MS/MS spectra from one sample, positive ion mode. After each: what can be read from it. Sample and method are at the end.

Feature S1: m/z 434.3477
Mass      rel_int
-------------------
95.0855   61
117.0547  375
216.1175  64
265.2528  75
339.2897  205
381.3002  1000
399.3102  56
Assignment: Best ion formula, uncertain: C23H48NO6+. Retention 22.9 min.
Peak assignments: m/z 95.0855 C7H11+; m/z 117.0547 C5H9O3+; m/z 339.2897 C21H39O3+; m/z 381.3002 C23H41O4+; m/z 399.3102 C23H43O5+

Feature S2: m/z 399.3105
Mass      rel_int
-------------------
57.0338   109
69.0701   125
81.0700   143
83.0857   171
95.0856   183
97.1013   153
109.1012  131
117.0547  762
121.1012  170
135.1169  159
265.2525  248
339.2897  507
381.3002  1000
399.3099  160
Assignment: Best ion formula, uncertain: C23H43O5+. Retention 22.9 min.
Peak assignments: m/z 57.0338 C3H5O+; m/z 69.0701 C5H9+; m/z 81.0700 C6H9+; m/z 83.0857 C6H11+; m/z 95.0856 C7H11+; m/z 97.1013 C7H13+; m/z 109.1012 C8H13+; m/z 117.0547 C5H9O3+; m/z 135.1169 C10H15+; m/z 265.2525 C18H33O+; m/z 339.2897 C21H39O3+; m/z 381.3002 C23H41O4+; m/z 399.3099 C23H43O5+ precursor

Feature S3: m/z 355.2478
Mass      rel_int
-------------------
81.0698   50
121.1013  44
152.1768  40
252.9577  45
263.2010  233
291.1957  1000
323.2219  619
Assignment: Ion C20H35O5+, likely [M+H]+ of C20H34O5; structure open. (p = 0.72). Retention 23.1 min.
Peak assignments: m/z 81.0698 C6H9+; m/z 263.2010 C17H27O2+; m/z 291.1957 C18H27O3+; m/z 323.2219 C19H31O4+

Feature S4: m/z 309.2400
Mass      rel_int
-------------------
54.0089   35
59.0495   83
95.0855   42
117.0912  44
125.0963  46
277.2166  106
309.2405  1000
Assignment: Ion C17H34NaO3+, likely [M+Na]+ of C17H34O3; structure open. Another ion of the same compound would help confirm this. (p = 0.90). Retention 23.1 min.
Peak assignments: m/z 59.0495 C3H7O+; m/z 95.0855 C7H11+; m/z 117.0912 C6H13O2+; m/z 125.0963 C8H13O+; m/z 309.2405 C17H34NaO3+ precursor

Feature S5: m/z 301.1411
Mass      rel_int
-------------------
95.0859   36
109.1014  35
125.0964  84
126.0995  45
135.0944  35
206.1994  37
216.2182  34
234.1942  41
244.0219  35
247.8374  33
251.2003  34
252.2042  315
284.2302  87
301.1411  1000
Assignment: The ion is C16H22NaO4+. Another ion of the same compound would help confirm this. Retention 23.2 min.

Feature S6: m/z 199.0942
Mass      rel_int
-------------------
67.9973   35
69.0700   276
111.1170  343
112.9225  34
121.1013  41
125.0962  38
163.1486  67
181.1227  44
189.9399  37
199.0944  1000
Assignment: Best ion formula, uncertain: C8H16NaO4+. (p = 0.68). Retention 23.2 min.
Peak assignments: m/z 69.0700 C5H9+; m/z 125.0962 C8H13O+; m/z 199.0944 C8H16NaO4+ precursor

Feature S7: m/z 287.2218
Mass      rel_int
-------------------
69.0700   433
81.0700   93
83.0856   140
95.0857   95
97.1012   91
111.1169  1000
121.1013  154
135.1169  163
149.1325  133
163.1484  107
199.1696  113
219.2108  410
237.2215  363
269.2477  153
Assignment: Ion C16H31O4+, likely [M+H]+ of C16H30O4; structure open. (p = 0.85). Retention 23.3 min.
Chance of each structure for C16H30O4 [M+H]+: 2,2,4-Trimethyl-1,3-pentadienol diisobutyrate, CC(C)C(=O)OCC(C)(C)C(OC(=O)C(C)C)C(C)C (0.16); 2,4,4-trimethylpentane-1,3-diyl bis(2-methylpropanoate), CC(C)C(=O)OCC(C)C(OC(=O)C(C)C)C(C)(C)C (0.04); (3-butanoyloxy-2,2,4-trimethylpentyl) butanoate, CCCC(=O)OCC(C)(C)C(OC(=O)CCC)C(C)C (0.04); none of these (0.76)
Peak assignments: m/z 69.0700 C5H9+; m/z 81.0700 C6H9+; m/z 83.0856 C6H11+; m/z 95.0857 C7H11+; m/z 97.1012 C7H13+; m/z 111.1169 C8H15+; m/z 135.1169 C10H15+; m/z 149.1325 C11H17+; m/z 199.1696 C12H23O2+

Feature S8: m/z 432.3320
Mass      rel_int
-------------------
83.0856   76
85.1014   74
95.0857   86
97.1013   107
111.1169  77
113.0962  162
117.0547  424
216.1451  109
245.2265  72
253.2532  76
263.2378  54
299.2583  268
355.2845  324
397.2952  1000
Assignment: Best ion formula, uncertain: C23H46NO6+. Retention 23.3 min.
Peak assignments: m/z 83.0856 C6H11+; m/z 85.1014 C6H13+; m/z 95.0857 C7H11+; m/z 97.1013 C7H13+; m/z 111.1169 C8H15+; m/z 113.0962 C7H13O+; m/z 117.0547 C5H9O3+; m/z 253.2532 C17H33O+; m/z 299.2583 C18H35O3+; m/z 355.2845 C21H39O4+; m/z 397.2952 C23H41O5+

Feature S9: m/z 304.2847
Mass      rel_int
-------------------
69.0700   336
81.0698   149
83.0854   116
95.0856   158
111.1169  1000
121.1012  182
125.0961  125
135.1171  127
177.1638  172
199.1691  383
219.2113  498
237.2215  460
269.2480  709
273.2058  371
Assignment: Ion C17H38NO3+, likely [M+NH4]+ of C17H34O3; structure open. (p = 0.85). Retention 23.5 min.
Peak assignments: m/z 69.0700 C5H9+; m/z 81.0698 C6H9+; m/z 83.0854 C6H11+; m/z 95.0856 C7H11+; m/z 111.1169 C8H15+; m/z 125.0961 C8H13O+; m/z 135.1171 C10H15+; m/z 219.2113 C16H27+; m/z 237.2215 C16H29O+; m/z 269.2480 C17H33O2+

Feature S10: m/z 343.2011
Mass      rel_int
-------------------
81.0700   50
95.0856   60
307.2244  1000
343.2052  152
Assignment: Losses from the precursor: HCl to 307.2244. Low-mass fragments fit 95.0856 C7H11+, 81.0700 C6H9+. Retention 23.5 min.

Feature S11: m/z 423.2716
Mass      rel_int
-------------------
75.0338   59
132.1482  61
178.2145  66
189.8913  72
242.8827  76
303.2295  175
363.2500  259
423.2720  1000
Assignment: Best ion formula, uncertain: C22H40NaO6+. (p = 0.52). Retention 23.6 min.
Chance of each structure for C22H40O6 [M+Na]+: methyl 8-[5-(2-acetyloxyoctyl)-1,3-dioxolan-4-yl]octanoate, CCCCCCC(CC1OCOC1CCCCCCCC(=O)OC)OC(C)=O (0.10); none of these (0.90)
Peak assignments: m/z 303.2295 C18H32NaO2+; m/z 363.2500 C20H36NaO4+; m/z 423.2720 C22H40NaO6+ precursor

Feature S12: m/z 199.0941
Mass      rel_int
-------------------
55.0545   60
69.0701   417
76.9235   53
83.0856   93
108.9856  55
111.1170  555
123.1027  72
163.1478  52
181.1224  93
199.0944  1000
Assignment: Best ion formula, uncertain: C8H16NaO4+. (p = 0.68). Retention 23.6 min.
Peak assignments: m/z 55.0545 C4H7+; m/z 69.0701 C5H9+; m/z 83.0856 C6H11+; m/z 199.0944 C8H16NaO4+ precursor

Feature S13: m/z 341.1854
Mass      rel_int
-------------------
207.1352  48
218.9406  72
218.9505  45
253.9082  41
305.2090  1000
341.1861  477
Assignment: Losses from the precursor: HCl to 305.2090. Retention 23.7 min.

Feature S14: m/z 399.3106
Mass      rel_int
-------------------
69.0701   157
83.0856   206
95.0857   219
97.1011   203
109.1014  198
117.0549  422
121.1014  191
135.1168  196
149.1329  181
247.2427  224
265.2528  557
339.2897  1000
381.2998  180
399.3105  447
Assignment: Best ion formula, uncertain: C23H43O5+. Retention 23.7 min.
Peak assignments: m/z 69.0701 C5H9+; m/z 83.0856 C6H11+; m/z 95.0857 C7H11+; m/z 97.1011 C7H13+; m/z 109.1014 C8H13+; m/z 117.0549 C5H9O3+; m/z 135.1168 C10H15+; m/z 149.1329 C11H17+; m/z 247.2427 C18H31+; m/z 265.2528 C18H33O+; m/z 339.2897 C21H39O3+; m/z 381.2998 C23H41O4+; m/z 399.3105 C23H43O5+ precursor

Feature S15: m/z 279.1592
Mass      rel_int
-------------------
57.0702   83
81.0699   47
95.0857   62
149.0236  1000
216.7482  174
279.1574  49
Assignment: Ion C16H23O4+, likely [M+H]+ of C16H22O4; structure open. Likely class: Benzene and substituted derivatives. (p = 0.96). Retention 23.7 min.
Chance of each structure for C16H22O4 [M+H]+: Dibutyl phthalate, CCCCOC(=O)c1ccccc1C(=O)OCCCC (0.30); Diisobutyl phthalate, CC(C)COC(=O)c1ccccc1C(=O)OCC(C)C (0.08); none of these (0.62)
Peak assignments: m/z 57.0702 C4H9+; m/z 81.0699 C6H9+; m/z 95.0857 C7H11+; m/z 149.0236 C8H5O3+; m/z 279.1574 C16H23O4+ precursor

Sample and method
Source given for the study: environmental samples
Material: algae extract
Method: laboratory 24
Extract: PPL solid-phase extraction
Project: DOM LC-MS/MS Interlab Comparison 2020 COMPILED Dataset
